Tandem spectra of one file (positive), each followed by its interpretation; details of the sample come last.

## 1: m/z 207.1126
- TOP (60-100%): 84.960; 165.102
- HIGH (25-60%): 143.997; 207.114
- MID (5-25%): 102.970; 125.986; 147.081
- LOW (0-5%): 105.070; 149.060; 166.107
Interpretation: Probably not a sample metabolite as such: calcium adduct ion, CaC5H19N4O2+. tR 2.9 min.

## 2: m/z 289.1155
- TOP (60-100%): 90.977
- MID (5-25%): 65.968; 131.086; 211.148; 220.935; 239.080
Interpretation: The ion is C13H18N2NaO4+. Another ion of the same compound would help confirm this. tR 2.9 min.

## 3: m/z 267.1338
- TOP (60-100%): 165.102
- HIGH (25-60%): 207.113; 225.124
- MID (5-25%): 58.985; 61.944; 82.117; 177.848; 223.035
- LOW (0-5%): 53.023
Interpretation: Ion C13H19N2O4+, likely [M+H]+ of C13H18N2O4; structure open. tR 2.9 min.
Annotated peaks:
  165.102 C9H13N2O+
  207.113 C11H15N2O2+
  225.124 C11H17N2O3+

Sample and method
Sample origin: Rattus norvegicus
Acquired on: Q Exactive
Preparation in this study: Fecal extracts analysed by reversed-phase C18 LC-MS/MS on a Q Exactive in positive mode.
Material: feces
Treatment: control diet
Setting: chronic disruption of rhythms
Dataset: ONR Primary - Rat - fecal
Tags: ONR, Stool, metabolomics, sleep, GNPS
